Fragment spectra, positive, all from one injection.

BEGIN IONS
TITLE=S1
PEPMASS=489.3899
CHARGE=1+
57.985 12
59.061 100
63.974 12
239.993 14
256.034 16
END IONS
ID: Ion formula probably C26H53N2O6+. Another ion of the same compound would help confirm this. (p = 0.88). RT = 1.3 min Energy setting: 30.
Peaks:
  59.061: C2H7N2+

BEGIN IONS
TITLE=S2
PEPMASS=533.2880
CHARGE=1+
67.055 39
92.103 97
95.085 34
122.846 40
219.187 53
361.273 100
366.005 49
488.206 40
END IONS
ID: Ion formula probably C26H46O9P+. RT = 1.3 min Energy setting: 30.

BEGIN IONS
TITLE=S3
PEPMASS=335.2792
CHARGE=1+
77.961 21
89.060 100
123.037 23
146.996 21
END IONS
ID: Ion formula probably C18H39O5+. (p = 0.88). RT = 1.4 min Energy setting: 30.

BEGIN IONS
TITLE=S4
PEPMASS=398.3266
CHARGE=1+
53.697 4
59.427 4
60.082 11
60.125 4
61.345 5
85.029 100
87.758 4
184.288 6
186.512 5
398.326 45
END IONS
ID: Ion formula C23H44NO4+; adduct and structure open. Class: Fatty Acyls. (p = 0.99). RT = 1.4 min Energy setting: 30.
Peaks:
  398.326: C23H44NO4+ precursor
  85.029: C4H5O2+
  60.082: C3H10N+

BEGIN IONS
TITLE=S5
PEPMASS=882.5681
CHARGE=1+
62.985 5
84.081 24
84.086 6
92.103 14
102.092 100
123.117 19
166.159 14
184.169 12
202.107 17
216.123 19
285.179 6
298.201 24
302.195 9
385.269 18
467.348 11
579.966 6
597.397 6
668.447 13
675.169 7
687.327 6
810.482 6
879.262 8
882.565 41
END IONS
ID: Fragments with one fitting formula: 166.159 C11H20N+, 123.117 C9H15+, 102.092 C5H12NO+, 84.081 C5H10N+. No confident formula. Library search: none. RT = 1.4 min Energy setting: 30.

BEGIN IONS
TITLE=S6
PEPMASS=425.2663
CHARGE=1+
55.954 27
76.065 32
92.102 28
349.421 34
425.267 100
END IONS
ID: Ion formula C22H42KO5+; adduct and structure open. Another ion of the same compound would help confirm this. RT = 1.3 min Energy setting: 30.

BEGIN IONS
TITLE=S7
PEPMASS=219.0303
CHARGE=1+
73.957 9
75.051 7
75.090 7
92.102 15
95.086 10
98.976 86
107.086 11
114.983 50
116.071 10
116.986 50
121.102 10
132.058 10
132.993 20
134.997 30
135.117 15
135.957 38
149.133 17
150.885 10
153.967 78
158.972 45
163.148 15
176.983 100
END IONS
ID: Reads as inorganic or metal-containing ion. (p = 0.80) The spectrum may be mixed. RT = 1.3 min Energy setting: 30.

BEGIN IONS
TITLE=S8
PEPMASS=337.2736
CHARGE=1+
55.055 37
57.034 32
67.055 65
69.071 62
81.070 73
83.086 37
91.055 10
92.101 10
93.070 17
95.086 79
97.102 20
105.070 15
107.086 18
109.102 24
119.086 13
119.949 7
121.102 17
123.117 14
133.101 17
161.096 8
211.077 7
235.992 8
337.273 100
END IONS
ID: Tentatively the lipid MG 18:2 (C21H38O4, [M+H-H2O]+). (p = 0.69). RT = 1.3 min Energy setting: 30.
Peaks:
  337.273: C21H37O3+ precursor
  161.096: C11H13O+
  133.101: C10H13+
  123.117: C9H15+
  121.102: C9H13+
  119.086: C9H11+
  109.102: C8H13+
  107.086: C8H11+
  105.070: C8H9+
  97.102: C7H13+
  95.086: C7H11+
  93.070: C7H9+
  91.055: C7H7+
  83.086: C6H11+
  81.070: C6H9+
  69.071: C5H9+
  67.055: C5H7+
  57.034: C3H5O+
  55.055: C4H7+

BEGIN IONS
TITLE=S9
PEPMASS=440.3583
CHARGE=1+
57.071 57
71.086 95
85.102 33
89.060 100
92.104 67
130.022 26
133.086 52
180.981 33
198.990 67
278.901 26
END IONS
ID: Ion formula probably C22H50NO7+. Class: Organooxygen compounds. (p = 0.67). RT = 1.3 min Energy setting: 30.
Possible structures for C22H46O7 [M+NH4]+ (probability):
  42% CCCCCCCCCCOCCOCCOCCOCCOCCOCCO
  58% other
Peaks:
  133.086: C6H13O3+
  89.060: C4H9O2+
  85.102: C6H13+
  71.086: C5H11+
  57.071: C4H9+

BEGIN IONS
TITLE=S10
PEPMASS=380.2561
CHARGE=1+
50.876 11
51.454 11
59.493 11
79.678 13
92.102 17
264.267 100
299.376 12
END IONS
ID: Ion formula C18H39NO5P+; adduct and structure open. RT = 1.4 min Energy setting: 30.

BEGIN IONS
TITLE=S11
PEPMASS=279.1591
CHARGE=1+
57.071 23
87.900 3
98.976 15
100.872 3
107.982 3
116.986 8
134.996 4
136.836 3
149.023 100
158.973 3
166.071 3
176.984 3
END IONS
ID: [M+H]+ of C16H22O4; best candidate, uncertain: MEHP, CCCCC(CC)COC(=O)c1ccccc1C(=O)O. Class: Benzene and substituted derivatives. (p = 0.55). RT = 1.3 min Energy setting: 30.
Possible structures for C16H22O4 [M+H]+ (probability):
  55% MEHP, CCCCC(CC)COC(=O)c1ccccc1C(=O)O
  8% Dibutyl phthalate, CCCCOC(=O)c1ccccc1C(=O)OCCCC
  6% Octyl hydrogen phthalate, CCCCCCCCOC(=O)c1ccccc1C(=O)O
  4% Diisobutyl phthalate, CC(C)COC(=O)c1ccccc1C(=O)OCC(C)C
  27% other
Peaks:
  149.023: C8H5O3+
  57.071: C4H9+

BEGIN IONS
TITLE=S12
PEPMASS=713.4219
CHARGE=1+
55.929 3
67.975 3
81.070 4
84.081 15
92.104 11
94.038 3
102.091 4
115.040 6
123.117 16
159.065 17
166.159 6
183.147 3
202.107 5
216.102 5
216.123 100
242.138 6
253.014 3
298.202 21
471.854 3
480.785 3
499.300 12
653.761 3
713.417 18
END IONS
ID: Ion formula probably C36H61N2O12+. (p = 0.67). RT = 1.4 min Energy setting: 30.
Peaks:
  713.417: C36H61N2O12+ precursor
  298.202: C16H28NO4+
  216.123: C10H18NO4+
  216.102: C13H14NO2+
  166.159: C11H20N+
  159.065: C7H11O4+
  123.117: C9H15+
  115.040: C5H7O3+
  102.091: C5H12NO+
  84.081: C5H10N+

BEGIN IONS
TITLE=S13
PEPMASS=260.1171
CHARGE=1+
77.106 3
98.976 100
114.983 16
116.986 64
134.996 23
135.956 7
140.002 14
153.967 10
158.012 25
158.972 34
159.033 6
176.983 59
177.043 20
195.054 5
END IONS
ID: Reads as calcium adduct ion (CaC10H22NO4+). (p = 0.93). RT = 1.4 min Energy setting: 30.

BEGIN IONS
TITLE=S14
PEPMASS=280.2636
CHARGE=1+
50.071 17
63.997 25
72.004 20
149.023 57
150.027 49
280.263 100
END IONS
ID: Ion formula probably C18H34NO+. Some main peaks are unassigned, so the spectrum may be mixed. RT = 1.4 min Energy setting: 30.

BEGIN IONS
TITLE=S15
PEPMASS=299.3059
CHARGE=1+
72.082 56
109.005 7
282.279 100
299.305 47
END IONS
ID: Likely N-(4-aminobutyl)tetradecanamide, CCCCCCCCCCCCCC(=O)NCCCCN or a close isomer (C18H38N2O, [M+H]+). (p = 0.81). RT = 1.3 min Energy setting: 30.
Possible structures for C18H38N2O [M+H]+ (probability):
  21% N-(4-aminobutyl)tetradecanamide, CCCCCCCCCCCCCC(=O)NCCCCN
  79% other
Peaks:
  299.305: C18H39N2O+ precursor
  282.279: C18H36NO+
  72.082: C4H10N+

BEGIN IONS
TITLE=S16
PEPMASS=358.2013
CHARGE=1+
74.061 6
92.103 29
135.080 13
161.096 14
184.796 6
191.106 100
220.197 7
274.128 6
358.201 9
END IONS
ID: [M+NH4]+ of C21H24O4, probably Bisphenol A diglycidyl ether, CC(C)(c1ccc(OCC2CO2)cc1)c1ccc(OCC2CO2)cc1. Class: Benzene and substituted derivatives. (p = 0.86). RT = 1.4 min Energy setting: 30.
Possible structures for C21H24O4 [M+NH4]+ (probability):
  86% Bisphenol A diglycidyl ether, CC(C)(c1ccc(OCC2CO2)cc1)c1ccc(OCC2CO2)cc1
  14% other
Peaks:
  358.201: C21H28NO4+ precursor
  191.106: C12H15O2+ (*C(C)(C)c1ccc(OCC2CO2)cc1)
  161.096: C11H13O+
  135.080: C9H11O+

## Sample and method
Organism: Homo sapiens
MS platform: Thermo Q Exactive Orbitrap
Method: lipidomics, positive mode
Material: cultured CD34+-derived reticulocytes
Extract: MeOH:MeCN:H2O (5:3:2)
Study: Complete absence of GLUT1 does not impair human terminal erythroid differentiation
